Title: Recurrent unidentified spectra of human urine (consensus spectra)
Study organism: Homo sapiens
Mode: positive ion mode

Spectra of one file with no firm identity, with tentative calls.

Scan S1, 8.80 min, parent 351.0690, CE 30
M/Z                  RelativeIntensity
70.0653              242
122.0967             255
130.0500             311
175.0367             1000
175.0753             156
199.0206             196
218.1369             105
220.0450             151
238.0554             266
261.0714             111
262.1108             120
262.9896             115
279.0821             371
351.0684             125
Mass differences fit C6H8O6 to 175.0367. Fragments with one fitting formula: 130.0500 C5H8NO3+, 122.0967 C8H12N+, 70.0653 C4H8N+. Commonly read as 70.0653 (proline immonium), though other structures fit.

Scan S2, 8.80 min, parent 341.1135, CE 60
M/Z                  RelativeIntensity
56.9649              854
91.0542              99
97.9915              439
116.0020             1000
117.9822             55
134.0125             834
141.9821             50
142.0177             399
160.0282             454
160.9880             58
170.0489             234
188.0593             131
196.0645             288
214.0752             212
Likely calcium adduct ion: CaC12H21N4O5+. Confidence 0.51.

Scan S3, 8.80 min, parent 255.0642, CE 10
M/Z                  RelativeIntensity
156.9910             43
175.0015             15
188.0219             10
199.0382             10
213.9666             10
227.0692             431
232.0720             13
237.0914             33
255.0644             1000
Mass differences fit CO to 227.0692. Tentative formulas, best first: C9H12N4O3P+, score 0.73. If right, neutral C9H11N4O3P, [M+H]+.

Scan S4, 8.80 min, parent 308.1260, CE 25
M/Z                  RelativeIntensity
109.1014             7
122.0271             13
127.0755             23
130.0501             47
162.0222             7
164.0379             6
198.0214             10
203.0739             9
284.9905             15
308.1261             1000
Fragments with one fitting formula: 130.0501 C5H8NO3+, 127.0755 C7H11O2+, 109.1014 C8H13+.

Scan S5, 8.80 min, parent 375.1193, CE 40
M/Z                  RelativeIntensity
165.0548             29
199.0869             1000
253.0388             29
[M+H]+ of C18H18N2O7; a weak lead is Cc1nccc2c1[nH]c1cc(OC3OC(C(=O)O)C(O)C(O)C3O)ccc12 or something close to it. Confidence 0.62.
Chance of each structure for C18H18N2O7 [M+H]+: Cc1nccc2c1[nH]c1cc(OC3OC(C(=O)O)C(O)C(O)C3O)ccc12: 43% | not listed: 57%
Peak assignments: m/z 199.0869 C12H11N2O+

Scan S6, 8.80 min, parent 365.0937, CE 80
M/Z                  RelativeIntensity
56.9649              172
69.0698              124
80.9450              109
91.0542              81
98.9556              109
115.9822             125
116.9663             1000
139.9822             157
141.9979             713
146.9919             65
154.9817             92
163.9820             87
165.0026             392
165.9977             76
Fragments with one fitting formula: 91.0542 C7H7+, 69.0698 C5H9+.

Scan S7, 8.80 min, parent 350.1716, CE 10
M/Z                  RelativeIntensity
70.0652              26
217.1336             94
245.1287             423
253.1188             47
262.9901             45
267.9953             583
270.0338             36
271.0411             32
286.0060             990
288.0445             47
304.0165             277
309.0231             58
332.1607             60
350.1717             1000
Ion formula probably C17H24N3O5+. A better scan would help confirm this. Some main peaks are unassigned, so the spectrum may be mixed.

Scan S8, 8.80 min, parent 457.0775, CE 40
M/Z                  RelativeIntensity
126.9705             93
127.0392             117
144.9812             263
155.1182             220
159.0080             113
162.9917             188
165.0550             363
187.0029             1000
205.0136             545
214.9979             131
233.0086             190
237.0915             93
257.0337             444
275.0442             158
Likely calcium adduct ion: CaC16H21N2O11+. Confidence 0.52.

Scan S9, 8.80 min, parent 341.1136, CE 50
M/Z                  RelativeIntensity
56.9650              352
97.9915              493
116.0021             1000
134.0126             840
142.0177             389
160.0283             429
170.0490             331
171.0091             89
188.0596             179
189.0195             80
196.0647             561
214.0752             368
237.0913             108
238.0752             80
Likely calcium adduct ion: CaC12H21N4O5+. Confidence 0.51.

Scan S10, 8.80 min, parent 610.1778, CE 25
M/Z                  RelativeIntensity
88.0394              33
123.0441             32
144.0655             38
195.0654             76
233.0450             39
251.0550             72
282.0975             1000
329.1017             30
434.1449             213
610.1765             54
Ion formula probably C27H32NO15+. A better scan would help confirm this. Confidence 0.79.
Peak assignments: m/z 195.0654 C10H11O4+ | m/z 251.0550 C12H11O6+ | m/z 282.0975 C13H16NO6+ | m/z 434.1449 C21H24NO9+ | m/z 610.1765 C27H32NO15+ (precursor)

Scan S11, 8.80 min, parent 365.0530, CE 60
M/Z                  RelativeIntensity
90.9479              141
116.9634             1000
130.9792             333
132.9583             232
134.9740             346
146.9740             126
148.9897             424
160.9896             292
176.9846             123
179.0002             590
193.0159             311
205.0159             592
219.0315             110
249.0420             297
Reads as inorganic or metal-containing ion. Confidence 0.80.

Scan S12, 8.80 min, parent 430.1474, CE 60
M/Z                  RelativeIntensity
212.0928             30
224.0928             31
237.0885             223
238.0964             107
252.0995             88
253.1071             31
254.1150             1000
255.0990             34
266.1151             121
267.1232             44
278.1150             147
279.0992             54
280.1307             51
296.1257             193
Mass differences fit C6H8O6 to 254.1150.

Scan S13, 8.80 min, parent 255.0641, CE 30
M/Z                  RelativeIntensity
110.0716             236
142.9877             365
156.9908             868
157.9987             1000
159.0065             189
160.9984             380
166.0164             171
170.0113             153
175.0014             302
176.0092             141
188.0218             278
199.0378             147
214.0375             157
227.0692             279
Mass differences fit CO to 227.0692. Fragments with one fitting formula: 110.0716 C5H8N3+. Commonly read as 110.0716 (histidine immonium), though other structures fit. Tentative formulas, best first: C9H12N4O3P+, score 0.22.

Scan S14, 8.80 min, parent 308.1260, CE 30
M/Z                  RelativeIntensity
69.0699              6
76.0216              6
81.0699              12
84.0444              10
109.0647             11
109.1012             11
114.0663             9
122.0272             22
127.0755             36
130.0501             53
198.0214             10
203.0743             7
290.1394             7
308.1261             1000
Fragments with one fitting formula: 130.0501 C5H8NO3+, 127.0755 C7H11O2+, 114.0663 C4H8N3O+, 109.1012 C8H13+, 109.0647 C7H9O+, 84.0444 C4H6NO+, 81.0699 C6H9+, 69.0699 C5H9+. Commonly read as 84.0444 (glutamate or glutamine fragment), though other structures fit.

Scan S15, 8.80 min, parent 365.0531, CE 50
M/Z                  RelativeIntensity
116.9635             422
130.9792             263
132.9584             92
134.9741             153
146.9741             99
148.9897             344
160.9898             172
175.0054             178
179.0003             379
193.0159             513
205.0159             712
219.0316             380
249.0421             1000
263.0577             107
Reads as inorganic or metal-containing ion. A better scan would help confirm this. Confidence 0.78.

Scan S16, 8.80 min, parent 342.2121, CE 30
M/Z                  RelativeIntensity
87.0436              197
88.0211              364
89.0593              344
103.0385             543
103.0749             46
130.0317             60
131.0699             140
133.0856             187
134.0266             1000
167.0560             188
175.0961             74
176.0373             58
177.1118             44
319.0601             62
Ion formula probably C14H32NO8+. A better scan would help confirm this. Confidence 0.74.
Peak assignments: m/z 87.0436 C4H7O2+ | m/z 89.0593 C4H9O2+ | m/z 103.0385 C4H7O3+ | m/z 103.0749 C5H11O2+ | m/z 131.0699 C6H11O3+ | m/z 133.0856 C6H13O3+ | m/z 167.0560 C5H11O6+ | m/z 175.0961 C8H15O4+ | m/z 177.1118 C8H17O4+

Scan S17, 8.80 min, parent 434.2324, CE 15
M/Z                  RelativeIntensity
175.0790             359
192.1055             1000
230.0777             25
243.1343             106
Ion formula probably C19H36N3O6S+. Class: Carboxylic acids and derivatives. Confidence 0.60.
Peak assignments: m/z 175.0790 C8H15O2S+ | m/z 192.1055 C8H18NO2S+ | m/z 243.1343 C11H19N2O4+

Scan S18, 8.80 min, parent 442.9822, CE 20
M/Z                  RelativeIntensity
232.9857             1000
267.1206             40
Reads as inorganic or metal-containing ion. A better scan would help confirm this. Confidence 0.78.

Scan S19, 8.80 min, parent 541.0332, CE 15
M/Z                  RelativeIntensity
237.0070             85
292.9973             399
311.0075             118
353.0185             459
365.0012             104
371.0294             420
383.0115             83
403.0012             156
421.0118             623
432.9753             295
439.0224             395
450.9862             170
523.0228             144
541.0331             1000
Mass differences fit H2O to 523.0228, C6H8O6 to 365.0012. Tentative formulas, best first: C19H17N4O11S2+, score 0.16.

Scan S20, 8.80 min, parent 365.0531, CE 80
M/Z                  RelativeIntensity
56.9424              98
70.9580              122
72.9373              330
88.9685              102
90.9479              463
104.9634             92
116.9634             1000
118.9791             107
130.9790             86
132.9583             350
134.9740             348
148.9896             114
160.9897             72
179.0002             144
Reads as inorganic or metal-containing ion. Confidence 0.80.

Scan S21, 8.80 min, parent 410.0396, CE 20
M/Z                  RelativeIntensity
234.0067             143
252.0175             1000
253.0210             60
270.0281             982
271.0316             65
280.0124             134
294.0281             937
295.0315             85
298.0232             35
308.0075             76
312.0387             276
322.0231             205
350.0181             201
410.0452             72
Mass differences fit C2H4O2 to 350.0181, C6H8O6 to 234.0067.

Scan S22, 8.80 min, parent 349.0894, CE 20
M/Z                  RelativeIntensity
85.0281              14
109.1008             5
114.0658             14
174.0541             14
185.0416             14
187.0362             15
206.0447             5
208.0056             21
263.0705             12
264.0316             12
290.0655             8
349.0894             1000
Composition C15H18NaO8+; not identified further. A better scan would help confirm this.

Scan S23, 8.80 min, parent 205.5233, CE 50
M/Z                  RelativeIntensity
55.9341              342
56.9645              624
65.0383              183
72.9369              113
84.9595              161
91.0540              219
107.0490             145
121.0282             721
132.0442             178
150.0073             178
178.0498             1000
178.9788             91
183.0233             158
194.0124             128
Not annotated.

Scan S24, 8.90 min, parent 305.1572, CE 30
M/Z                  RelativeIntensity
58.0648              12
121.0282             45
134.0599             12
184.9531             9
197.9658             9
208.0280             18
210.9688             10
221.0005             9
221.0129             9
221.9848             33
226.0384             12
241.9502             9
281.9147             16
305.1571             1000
Fragments with one fitting formula: 134.0599 C8H8NO+, 121.0282 C7H5O2+, 58.0648 C3H8N+.

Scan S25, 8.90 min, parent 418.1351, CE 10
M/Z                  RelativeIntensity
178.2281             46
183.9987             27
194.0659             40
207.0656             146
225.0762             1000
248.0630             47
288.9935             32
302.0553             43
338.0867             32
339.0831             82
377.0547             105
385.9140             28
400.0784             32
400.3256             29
C17H24NO11+; most likely C17H20O11 as [M+NH4]+. No structure assigned. A better scan would help confirm this. Confidence 0.92.
Peak assignments: m/z 194.0659 C6H12NO6+ | m/z 207.0656 C11H11O4+ | m/z 225.0762 C11H13O5+

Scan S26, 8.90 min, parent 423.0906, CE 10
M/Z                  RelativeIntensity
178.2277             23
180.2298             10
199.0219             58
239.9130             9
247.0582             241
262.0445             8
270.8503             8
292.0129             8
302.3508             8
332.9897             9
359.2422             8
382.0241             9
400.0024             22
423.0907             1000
Ion formula probably C17H20NaO11+. Confidence 0.69.
Chance of each structure for C17H20O11 [M+Na]+: O=C1CCC(Cc2cc(O)c(OC3OC(C(=O)O)C(O)C(O)C3O)c(O)c2)O1: 12% | O=C1CCC(Cc2cc(O)c(O)c(OC3OC(C(=O)O)C(O)C(O)C3O)c2)O1: 8% | Sinapic acid glucuronide, COc1cc(C=CC(=O)O)cc(OC)c1OC1OC(C(=O)O)C(O)C(O)C1O: 3% | not listed: 77%
Peak assignments: m/z 199.0219 C6H8NaO6+ | m/z 247.0582 C11H12NaO5+ | m/z 423.0907 C17H20NaO11+ (precursor)

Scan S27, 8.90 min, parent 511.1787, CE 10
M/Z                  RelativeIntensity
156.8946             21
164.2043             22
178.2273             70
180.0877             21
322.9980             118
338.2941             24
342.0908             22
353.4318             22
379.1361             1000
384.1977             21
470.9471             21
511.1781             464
Ion formula probably C22H32NaO12+. Confidence 0.68.
Peak assignments: m/z 379.1361 C17H24NaO8+ | m/z 511.1781 C22H32NaO12+ (precursor)

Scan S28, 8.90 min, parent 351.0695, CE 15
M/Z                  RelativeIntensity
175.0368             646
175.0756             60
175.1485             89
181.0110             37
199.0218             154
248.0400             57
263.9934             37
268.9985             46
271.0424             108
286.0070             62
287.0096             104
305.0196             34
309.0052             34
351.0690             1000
Ion formula probably C14H16NaO9+. Confidence 0.54.
Peak assignments: m/z 175.0368 C8H8NaO3+ | m/z 175.0756 C11H11O2+ | m/z 181.0110 C6H6NaO5+ | m/z 199.0218 C6H8NaO6+ | m/z 271.0424 C9H12NaO8+ | m/z 351.0690 C14H16NaO9+ (precursor)

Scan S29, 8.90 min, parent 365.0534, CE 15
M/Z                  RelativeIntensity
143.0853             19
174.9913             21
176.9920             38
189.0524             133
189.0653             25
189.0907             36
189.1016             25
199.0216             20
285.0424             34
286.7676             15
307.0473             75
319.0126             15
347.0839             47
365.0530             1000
Reads as inorganic or metal-containing ion. A better scan would help confirm this. Confidence 0.78.
